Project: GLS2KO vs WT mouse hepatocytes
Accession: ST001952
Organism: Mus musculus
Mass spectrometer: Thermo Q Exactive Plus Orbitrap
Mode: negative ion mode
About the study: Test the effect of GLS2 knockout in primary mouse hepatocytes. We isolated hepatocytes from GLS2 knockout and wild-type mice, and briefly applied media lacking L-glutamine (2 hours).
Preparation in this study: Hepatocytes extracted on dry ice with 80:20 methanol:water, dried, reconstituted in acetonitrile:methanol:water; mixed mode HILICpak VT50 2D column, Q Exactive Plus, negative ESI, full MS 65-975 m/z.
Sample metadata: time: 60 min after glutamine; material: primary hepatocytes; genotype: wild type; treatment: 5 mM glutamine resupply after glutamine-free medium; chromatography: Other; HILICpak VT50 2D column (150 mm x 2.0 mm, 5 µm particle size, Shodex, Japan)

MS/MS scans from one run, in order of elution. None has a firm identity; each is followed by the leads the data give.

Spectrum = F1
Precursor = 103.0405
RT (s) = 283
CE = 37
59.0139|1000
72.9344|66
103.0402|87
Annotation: Composition C4H7O3-; not identified further. A better scan would help confirm this.
Fragment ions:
- 103.0402: C4H7O3- (precursor)
- 59.0139: C2H3O2- (C2H4O lost)

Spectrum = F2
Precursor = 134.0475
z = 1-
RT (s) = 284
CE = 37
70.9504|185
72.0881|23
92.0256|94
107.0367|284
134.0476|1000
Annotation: Likely Adenine, Nc1nc[nH]c2ncnc1-2 (C5H5N5, [M-H]-).
Ranked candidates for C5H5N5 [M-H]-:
- Adenine, Nc1nc[nH]c2ncnc1-2: 0.90
- not listed: 0.10
Fragment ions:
- 134.0476: C5H4N5- (precursor)
- 107.0367: C4H3N4- (HCN lost)
- 92.0256: C4H2N3- (CH2N2 lost)

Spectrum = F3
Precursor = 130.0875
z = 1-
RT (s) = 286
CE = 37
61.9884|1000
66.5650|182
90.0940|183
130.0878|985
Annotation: Ion formula probably C6H12NO2-. A better scan would help confirm this. Much of the strong signal is not assigned to this ion.

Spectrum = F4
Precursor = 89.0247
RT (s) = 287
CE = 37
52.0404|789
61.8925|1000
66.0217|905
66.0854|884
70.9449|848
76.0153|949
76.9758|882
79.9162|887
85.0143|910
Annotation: Ion formula probably C3H5O3-. Much of the strong signal is not assigned to this ion.

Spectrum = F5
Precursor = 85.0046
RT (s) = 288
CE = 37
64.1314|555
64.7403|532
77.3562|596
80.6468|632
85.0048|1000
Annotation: Composition C2HN2O2-; not identified further. A better scan would help confirm this. Much of the strong signal is not assigned to this ion.

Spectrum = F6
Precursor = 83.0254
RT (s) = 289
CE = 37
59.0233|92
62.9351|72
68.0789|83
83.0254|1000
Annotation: Ion formula probably C3H3N2O-.

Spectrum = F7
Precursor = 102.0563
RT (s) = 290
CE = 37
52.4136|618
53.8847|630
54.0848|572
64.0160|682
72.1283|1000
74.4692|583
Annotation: Composition C4H8NO2-; not identified further. A better scan would help confirm this. Much of the strong signal is not assigned to this ion.

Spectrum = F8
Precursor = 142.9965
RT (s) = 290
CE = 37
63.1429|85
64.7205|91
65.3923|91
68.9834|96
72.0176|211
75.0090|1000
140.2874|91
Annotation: Ion formula probably C3H4NaO5-. Another ion of the same compound would help confirm this.
Fragment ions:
- 75.0090: C2H3O3- (CHNaO2 lost)

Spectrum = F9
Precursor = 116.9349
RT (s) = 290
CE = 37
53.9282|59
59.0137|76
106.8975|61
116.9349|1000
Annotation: Ion formula probably C3H2Br-.

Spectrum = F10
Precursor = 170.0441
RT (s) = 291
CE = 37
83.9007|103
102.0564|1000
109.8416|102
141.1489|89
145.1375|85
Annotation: Ion formula probably C5H9NNaO4-. Another ion of the same compound would help confirm this.
Fragment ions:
- 102.0564: C4H8NO2- (CHNaO2 lost)

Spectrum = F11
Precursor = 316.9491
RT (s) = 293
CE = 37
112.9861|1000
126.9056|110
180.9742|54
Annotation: Probably not a sample metabolite as such: salt cluster ion, C5HO6F6Na2-.

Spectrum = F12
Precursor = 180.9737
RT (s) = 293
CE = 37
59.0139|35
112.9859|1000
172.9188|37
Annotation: Likely inorganic or metal-containing ion.

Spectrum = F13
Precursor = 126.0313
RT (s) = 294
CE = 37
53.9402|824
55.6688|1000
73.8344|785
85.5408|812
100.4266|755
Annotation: Ion formula probably C4H4N3O2-. Another ion of the same compound would help confirm this. Much of the strong signal is not assigned to this ion. The spectrum may be mixed.

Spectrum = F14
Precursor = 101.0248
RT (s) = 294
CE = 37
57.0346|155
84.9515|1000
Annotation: C4H5O3-; most likely C4H6O3 as [M-H]-. No structure assigned. The spectrum may be mixed.

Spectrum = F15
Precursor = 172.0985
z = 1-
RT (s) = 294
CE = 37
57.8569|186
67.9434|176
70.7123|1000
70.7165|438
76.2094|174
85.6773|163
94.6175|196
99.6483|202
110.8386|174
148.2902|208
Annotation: Composition C8H14NO3-; not identified further. A better scan would help confirm this. Much of the strong signal is not assigned to this ion.
